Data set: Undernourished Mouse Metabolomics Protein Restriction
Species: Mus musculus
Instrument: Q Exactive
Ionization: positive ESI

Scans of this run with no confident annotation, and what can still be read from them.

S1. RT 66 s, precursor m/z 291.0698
72.0805 2
84.0444 5 C4H6NO+
86.0964 3
144.0659 2
159.0277 100 C5H4N4NaO+ (loss of C5H8O4)
174.0387 18
175.0015 15
175.0410 4
291.0710 13 C10H12N4NaO5+ (precursor)
[M+Na]+ of C10H12N4O5, probably Inosine, O=c1nc[nH]c2c1ncn2C1OC(CO)C(O)C1O. Likely class: Purine nucleosides. Estimated probability 0.80.
Ranked candidates for C10H12N4O5 [M+Na]+: 0.80 Inosine, O=c1nc[nH]c2c1ncn2C1OC(CO)C(O)C1O; 0.20 other

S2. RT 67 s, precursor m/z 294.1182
60.0446 3
72.0807 63 C4H10N+
81.0337 3
84.0444 21 C4H6NO+
84.0807 10 C5H10N+
86.0966 2
96.0443 17 C5H6NO+ (loss of C6H14O7)
97.0284 4
98.0598 11 C5H8NO+ (loss of C6H12O7)
100.0755 4 C5H10NO+ (loss of C6H10O7)
107.0490 35 C7H7O+ (loss of C4H13NO7)
109.0280 5 C6H5O2+ (loss of C5H15NO6)
120.0811 3
126.0550 32 C6H8NO2+ (loss of C5H12O6)
133.8926 2
138.0549 100 C7H8NO2+ (loss of C4H12O6)
144.0655 21 C6H10NO3+ (loss of C5H10O5)
149.0598 8 C9H9O2+ (loss of C2H11NO6)
168.0651 19 C8H10NO3+ (loss of C3H10O5)
186.0759 18 C8H12NO4+ (loss of C3H8O4)
206.1174 62
223.1437 10
276.1082 19 C11H18NO7+ (loss of H2O)
277.1915 14
[M+H]+ of C11H19NO8; probably N-Acetylmuramic Acid, CC(=O)NC1C(O)OC(CO)C(O)C1OC(C)C(=O)O or a near isomer. Likely class: Organooxygen compounds. Estimated probability 0.72.
Ranked candidates for C11H19NO8 [M+H]+: 0.48 N-Acetylmuramic Acid, CC(=O)NC1C(O)OC(CO)C(O)C1OC(C)C(=O)O; 0.05 CC(=O)N(C(=O)C(C)O)C1C(O)OC(CO)C(O)C1O (in silico); 0.47 other

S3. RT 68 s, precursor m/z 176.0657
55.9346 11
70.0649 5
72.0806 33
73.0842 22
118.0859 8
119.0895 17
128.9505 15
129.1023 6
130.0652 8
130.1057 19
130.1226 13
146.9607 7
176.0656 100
Tentative composition C5H10N3O4+. May be an in-source fragment.

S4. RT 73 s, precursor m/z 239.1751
57.0701 3
67.0545 3
81.0697 5 C6H9+ (loss of C7H14N2O2)
86.0963 8 C5H12N+ (loss of C8H11NO2)
89.0594 3
91.0541 7 C7H7+ (loss of C6H16N2O2)
95.0492 2
95.0853 4 C7H11+ (loss of C6H12N2O2)
100.0395 3
119.0494 14 C8H7O+ (loss of C5H16N2O)
123.0442 19 C7H7O2+ (loss of C6H16N2)
123.1168 26 C9H15+ (loss of C4H8N2O2)
136.0757 100 C8H10NO+ (loss of C5H13NO)
138.8437 2
147.0442 6
165.0547 35
166.0730 4
166.0861 19 C9H12NO2+ (loss of C4H11N)
179.0555 4
182.0811 43
193.0972 31
194.0670 4
224.0905 3
236.1355 2
239.1751 41 C13H23N2O2+ (precursor)
C13H23N2O2+; most likely C13H22N2O2 as [M+H]+. No structure assigned. This scan alone may not settle the call. Estimated probability 0.86.
Ranked candidates for C13H22N2O2 [M+H]+: 0.40 1-(2,2,6,6-tetramethylpiperidin-4-yl)pyrrolidine-2,5-dione, CC1(C)CC(N2C(=O)CCC2=O)CC(C)(C)N1; 0.10 1-(2,2,6,6-tetramethylpiperidin-4-yl)pyrrolidine-2,4-dione, CC1(C)CC(N2CC(=O)CC2=O)CC(C)(C)N1; 0.03 3-(2,2,6,6-tetramethylpiperidin-4-yl)pyrrolidine-2,5-dione, CC1(C)CC(C2CC(=O)NC2=O)CC(C)(C)N1; 0.47 other

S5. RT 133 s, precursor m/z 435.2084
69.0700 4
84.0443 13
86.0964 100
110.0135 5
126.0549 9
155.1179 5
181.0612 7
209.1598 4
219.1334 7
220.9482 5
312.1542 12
Small ions: 126.0549 C6H8NO2+, 86.0964 C5H12N+, 84.0443 C4H6NO+. Ranked ion formulas (unconfirmed): C17H31N4O9+ (87% of fragment height).

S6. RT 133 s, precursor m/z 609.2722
60.0445 12 C2H6NO+
69.0700 10 C5H9+
84.0442 6 C4H6NO+
86.0963 100 C5H12N+
102.0549 13 C4H8NO2+
126.0549 10 C6H8NO2+
156.9982 6
175.0711 9 C6H11N2O4+
181.0612 12 C8H9N2O3+
199.0710 9 C8H11N2O4+
276.0452 7
312.1537 7
401.4679 7
536.6621 7
C23H41N6O13+; most likely C23H40N6O13 as [M+H]+. No structure assigned. Likely class: Polypeptides. This scan alone may not settle the call. Estimated probability 0.84.
Ranked candidates for C23H40N6O13 [M+H]+: 0.15 CCC(C)C(NC(=O)C(N)CO)C(=O)NC(CO)C(=O)NC(CO)C(=O)NC(CO)C(=O)NC(CCC(=O)O)C(=O)O (in silico); 0.85 other

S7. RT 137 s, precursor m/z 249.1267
50.9651 4
55.0544 9 C4H7+ (loss of C6H14N2O3S)
72.0808 100 C4H10N+ (loss of C6H11NO3S)
75.1020 4
86.0963 5 C5H12N+ (loss of C5H9NO3S)
95.9206 4
117.0014 4 C4H5O2S+ (loss of C6H16N2O)
150.0582 19 C5H12NO2S+ (loss of C5H9NO)
220.1059 5
249.1259 11 C10H21N2O3S+ (precursor)
[M+H]+ of C10H20N2O3S; probably CSCCC(NC(=O)C(N)C(C)C)C(=O)O or a near isomer. Likely class: Carboxylic acids and derivatives. Estimated probability 0.73.
Ranked candidates for C10H20N2O3S [M+H]+: 0.73 CSCCC(NC(=O)C(N)C(C)C)C(=O)O; 0.27 other

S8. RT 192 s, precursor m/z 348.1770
55.9245 3
56.0498 4
60.0446 33 C2H6NO+
70.9856 3
74.0600 6 C3H8NO+
84.0444 37 C4H6NO+
86.0964 100 C5H12N+
98.0601 6 C5H8NO+
102.0550 24 C4H8NO2+
126.0550 51 C6H8NO2+
132.1020 70 C6H14NO2+
144.0656 12 C6H10NO3+
153.0657 4
154.0497 12 C7H8NO3+ (loss of C7H18N2O4)
155.1182 5 C8H15N2O+ (loss of C6H11NO6)
171.0765 20 C7H11N2O3+ (loss of C7H15NO4)
173.1284 9 C8H17N2O2+ (loss of C6H9NO5)
189.0867 35 C7H13N2O4+ (loss of C7H13NO3)
199.0717 9 C8H11N2O4+ (loss of C6H15NO3)
217.0819 41 C8H13N2O5+ (loss of C6H13NO2)
219.1336 11 C9H19N2O4+ (loss of C5H7NO3)
266.1495 4 C13H20N3O3+ (loss of CH6O4)
284.1607 4
312.1525 5
330.1661 8 C14H24N3O6+ (loss of H2O)
[M+H]+ of C14H25N3O7; a weak lead is Ser-Glu-Ile, CCC(C)C(NC(=O)C(CCC(=O)O)NC(=O)C(N)CO)C(=O)O or something close to it. Estimated probability 0.51.
Ranked candidates for C14H25N3O7 [M+H]+: 0.12 Ser-Glu-Ile, CCC(C)C(NC(=O)C(CCC(=O)O)NC(=O)C(N)CO)C(=O)O; 0.12 Ser-Glu-Leu, CC(C)CC(NC(=O)C(CCC(=O)O)NC(=O)C(N)CO)C(=O)O; 0.76 other

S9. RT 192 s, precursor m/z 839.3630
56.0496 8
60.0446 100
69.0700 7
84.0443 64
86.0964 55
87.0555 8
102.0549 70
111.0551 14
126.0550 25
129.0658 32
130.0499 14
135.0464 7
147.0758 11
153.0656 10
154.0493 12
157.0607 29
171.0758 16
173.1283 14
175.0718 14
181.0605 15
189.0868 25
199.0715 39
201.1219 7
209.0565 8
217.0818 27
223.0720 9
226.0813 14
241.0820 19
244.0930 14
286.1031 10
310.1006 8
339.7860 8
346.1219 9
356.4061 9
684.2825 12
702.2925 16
Small ions: 171.0758 C7H11N2O3+, 157.0607 C6H9N2O3+, 147.0758 C5H11N2O3+, 130.0499 C5H8NO3+, 129.0658 C5H9N2O2+, 126.0550 C6H8NO2+, 111.0551 C5H7N2O+, 102.0549 C4H8NO2+, 87.0555 C3H7N2O+, 86.0964 C5H12N+, 84.0443 C4H6NO+, 69.0700 C5H9+, 60.0446 C2H6NO+, 56.0496 C3H6N+.

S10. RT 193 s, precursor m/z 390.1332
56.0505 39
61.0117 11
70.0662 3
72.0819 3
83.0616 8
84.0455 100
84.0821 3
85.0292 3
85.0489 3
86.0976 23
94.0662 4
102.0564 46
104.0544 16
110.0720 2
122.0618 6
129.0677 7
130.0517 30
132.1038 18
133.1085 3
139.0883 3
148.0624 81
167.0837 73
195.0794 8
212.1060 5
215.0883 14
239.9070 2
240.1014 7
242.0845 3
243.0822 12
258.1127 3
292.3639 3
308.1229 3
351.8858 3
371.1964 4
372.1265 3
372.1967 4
Composition C15H24N3O7S+; not identified further. This scan alone may not settle the call.

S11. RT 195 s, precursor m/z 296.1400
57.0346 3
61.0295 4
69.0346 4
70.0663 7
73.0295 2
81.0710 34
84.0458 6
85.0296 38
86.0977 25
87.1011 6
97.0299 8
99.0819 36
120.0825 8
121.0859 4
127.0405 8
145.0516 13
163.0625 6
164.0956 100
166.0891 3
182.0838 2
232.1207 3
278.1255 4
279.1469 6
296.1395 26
Tentative composition C17H18N3O2+. This spectrum alone may not be enough to confirm it.

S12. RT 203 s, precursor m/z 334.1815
56.0505 7
74.0611 40
84.0457 7
86.0977 84
107.0510 7
112.0773 10
130.0672 32
130.0882 45
132.0467 12
132.1039 9
157.0786 14 C7H13N2S+ (loss of C7H15NO4)
157.0994 8
158.0625 45 C7H12NOS+ (loss of C7H16N2O3)
159.0933 4
175.0890 68 C7H15N2OS+ (loss of C7H13NO3)
175.1107 21 C10H13N3+•
185.0951 4
187.1470 3
203.0847 16 C8H15N2O2S+ (loss of C6H13NO2)
203.1057 26
204.0695 5 C8H14NO3S+ (loss of C6H14N2O)
221.0735 6 C11H13N2OS+ (loss of C3H15NO3)
221.0953 100 C8H17N2O3S+ (loss of C6H11NO)
233.1532 7
272.1635 4
299.1446 3
300.1668 3
334.1783 13 C14H28N3O4S+ (precursor)
Tentative composition C14H28N3O4S+. This scan alone may not settle the call. Estimated probability 0.71.
Ranked candidates for C14H27N3O4S [M+H]+: 0.20 Ala-Ile-Met, CCC(C)C(NC(=O)C(C)N)C(=O)NC(CCSC)C(=O)O; 0.05 Ala-Leu-Met, CSCCC(NC(=O)C(CC(C)C)NC(=O)C(C)N)C(=O)O; 0.75 other

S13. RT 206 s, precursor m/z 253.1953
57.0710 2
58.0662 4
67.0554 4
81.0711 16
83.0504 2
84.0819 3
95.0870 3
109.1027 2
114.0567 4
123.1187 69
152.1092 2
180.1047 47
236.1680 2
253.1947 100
Tentative composition C19H25+. This spectrum alone may not be enough to confirm it.

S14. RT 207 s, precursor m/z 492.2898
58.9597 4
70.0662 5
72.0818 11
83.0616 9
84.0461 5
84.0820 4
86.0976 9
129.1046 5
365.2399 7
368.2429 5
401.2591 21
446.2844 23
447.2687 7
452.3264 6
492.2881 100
Precursor loses CH3NO to 447.2687, CH2O2 to 446.2844.

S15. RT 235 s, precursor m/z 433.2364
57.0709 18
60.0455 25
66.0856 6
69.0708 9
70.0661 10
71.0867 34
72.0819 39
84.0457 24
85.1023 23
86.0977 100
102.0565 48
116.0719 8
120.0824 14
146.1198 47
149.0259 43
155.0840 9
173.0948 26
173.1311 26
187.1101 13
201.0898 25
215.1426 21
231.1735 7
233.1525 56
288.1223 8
Tentative composition C20H37N2O6S+. This spectrum alone may not be enough to confirm it.

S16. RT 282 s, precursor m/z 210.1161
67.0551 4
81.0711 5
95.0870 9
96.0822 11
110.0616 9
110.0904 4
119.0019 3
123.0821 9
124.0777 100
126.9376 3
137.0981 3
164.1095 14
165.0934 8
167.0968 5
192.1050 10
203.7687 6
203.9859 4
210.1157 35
Precursor loses H2O to 192.1050, CH2O2 to 164.1095.
